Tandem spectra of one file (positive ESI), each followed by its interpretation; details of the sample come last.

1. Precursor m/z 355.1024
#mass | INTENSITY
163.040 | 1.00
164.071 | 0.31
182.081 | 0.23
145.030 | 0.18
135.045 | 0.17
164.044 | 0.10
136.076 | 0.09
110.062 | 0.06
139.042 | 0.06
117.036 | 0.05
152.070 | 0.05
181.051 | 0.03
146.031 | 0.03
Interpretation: [M+H]+ of C16H18O9; best candidate, uncertain: Chlorogenic Acid, O=C(C=Cc1ccc(O)c(O)c1)OC1CC(O)(C(=O)O)CC(O)C1O. (p = 0.57). Observed at 0.5 min.
Possible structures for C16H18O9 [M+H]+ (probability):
- Chlorogenic Acid, O=C(C=Cc1ccc(O)c(O)c1)OC1CC(O)(C(=O)O)CC(O)C1O 57%
- 1-Caffeoylquinic acid, O=C(C=Cc1ccc(O)c(O)c1)OC1(C(=O)O)CC(O)C(O)C(O)C1 18%
- Cryptochlorogenic acid, O=C(C=Cc1ccc(O)c(O)c1)OC1C(O)CC(O)(C(=O)O)CC1O 6%
- something else 19%

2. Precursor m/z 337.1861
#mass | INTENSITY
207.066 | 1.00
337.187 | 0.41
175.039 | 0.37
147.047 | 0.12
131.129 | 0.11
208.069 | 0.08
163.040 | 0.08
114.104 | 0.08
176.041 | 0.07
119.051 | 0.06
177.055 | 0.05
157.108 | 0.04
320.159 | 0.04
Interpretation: [M+H]+ of C16H24N4O4; best candidate, uncertain: Sinapoylagmatine, COc1cc(C=CC(=O)NCCCCN=C(N)N)cc(OC)c1O. (p = 0.65). Observed at 2.1 min.
Possible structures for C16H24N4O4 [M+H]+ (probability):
- Sinapoylagmatine, COc1cc(C=CC(=O)NCCCCN=C(N)N)cc(OC)c1O 65%
- something else 35%

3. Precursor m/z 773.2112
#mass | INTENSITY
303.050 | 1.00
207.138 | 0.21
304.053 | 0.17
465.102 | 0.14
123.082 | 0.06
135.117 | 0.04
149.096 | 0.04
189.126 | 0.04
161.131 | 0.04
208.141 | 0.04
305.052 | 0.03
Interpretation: Tentatively CC1OC(OCC2OC(Oc3cc(O)c4c(=O)c(OC5OC(CO)C(O)C(O)C5O)c(-c5ccc(O)c(O)c5)oc4c3)C(O)C(O)C2O)C(O)C(O)C1O or a related isomer (C33H40O21, [M+H]+). Class: Flavonoids. (p = 0.53). Observed at 2.3 min.

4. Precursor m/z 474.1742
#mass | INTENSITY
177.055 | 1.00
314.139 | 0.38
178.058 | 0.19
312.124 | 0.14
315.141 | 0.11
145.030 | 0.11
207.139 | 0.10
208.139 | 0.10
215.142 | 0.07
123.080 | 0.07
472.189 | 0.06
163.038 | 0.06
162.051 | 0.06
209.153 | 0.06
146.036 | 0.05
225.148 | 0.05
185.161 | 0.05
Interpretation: Neutral losses: C6H10O5 to 312.124. Peaks explained: 312.124 C18H18NO4+, 177.055 C10H9O3+. Best ion formula, uncertain: C24H28NO9+. (p = 0.73). Observed at 2.3 min.

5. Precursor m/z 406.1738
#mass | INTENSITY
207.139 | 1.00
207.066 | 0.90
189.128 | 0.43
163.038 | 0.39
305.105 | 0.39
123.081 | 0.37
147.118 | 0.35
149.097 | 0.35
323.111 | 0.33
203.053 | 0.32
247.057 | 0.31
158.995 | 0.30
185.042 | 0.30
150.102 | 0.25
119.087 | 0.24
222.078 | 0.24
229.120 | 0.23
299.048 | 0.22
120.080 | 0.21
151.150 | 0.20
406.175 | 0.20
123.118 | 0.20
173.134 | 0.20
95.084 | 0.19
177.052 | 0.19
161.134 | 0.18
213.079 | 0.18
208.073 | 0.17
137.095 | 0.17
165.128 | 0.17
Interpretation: Fragments with one fitting formula: 173.134 C13H17+, 161.134 C12H17+, 151.150 C11H19+, 147.118 C11H15+, 123.118 C9H15+, 119.087 C9H11+. Observed at 2.3 min.

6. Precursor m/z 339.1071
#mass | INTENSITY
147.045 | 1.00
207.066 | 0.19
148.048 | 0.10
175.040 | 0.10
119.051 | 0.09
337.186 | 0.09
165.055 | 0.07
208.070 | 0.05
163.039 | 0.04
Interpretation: Neutral losses: C5H8O4 to 207.066. Tentatively 4-P-Coumaroylquinic acid, O=C(C=Cc1ccc(O)cc1)OC1C(O)CC(O)(C(=O)O)CC1O or a related isomer (C16H18O8, [M+H]+). A better scan would help confirm this. (p = 0.53). Observed at 2.4 min.
Possible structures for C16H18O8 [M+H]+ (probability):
- O=C(C=Cc1ccc(O)cc1)OC1CC(O)(C(=O)O)CC(O)C1O 30%
- 4-P-Coumaroylquinic acid, O=C(C=Cc1ccc(O)cc1)OC1C(O)CC(O)(C(=O)O)CC1O 11%
- something else 59%

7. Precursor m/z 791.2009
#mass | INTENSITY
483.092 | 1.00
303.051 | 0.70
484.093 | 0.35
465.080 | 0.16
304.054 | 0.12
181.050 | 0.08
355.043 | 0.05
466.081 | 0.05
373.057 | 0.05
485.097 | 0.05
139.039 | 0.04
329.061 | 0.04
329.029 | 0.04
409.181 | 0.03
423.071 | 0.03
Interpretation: Best ion formula, uncertain: C36H39O20+. Observed at 2.6 min.

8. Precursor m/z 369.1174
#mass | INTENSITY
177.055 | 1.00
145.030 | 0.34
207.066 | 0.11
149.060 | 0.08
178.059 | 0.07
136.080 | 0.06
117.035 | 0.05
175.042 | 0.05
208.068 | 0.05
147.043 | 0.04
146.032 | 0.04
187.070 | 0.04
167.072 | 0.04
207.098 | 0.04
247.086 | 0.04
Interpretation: Neutral losses: C6H10O5 to 207.066. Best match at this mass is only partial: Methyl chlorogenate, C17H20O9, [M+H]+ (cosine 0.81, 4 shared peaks). Observed at 2.6 min.

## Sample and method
Organism: Solanum lycopersicum
Instrument: maXis
Study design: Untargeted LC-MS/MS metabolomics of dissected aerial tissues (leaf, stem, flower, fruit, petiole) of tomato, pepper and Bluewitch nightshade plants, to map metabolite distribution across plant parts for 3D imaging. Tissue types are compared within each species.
Sample metadata: material: petiole; method: maXis QTOF, C18, positive mode
Data set: 3D Nightshade MaXis
Keywords: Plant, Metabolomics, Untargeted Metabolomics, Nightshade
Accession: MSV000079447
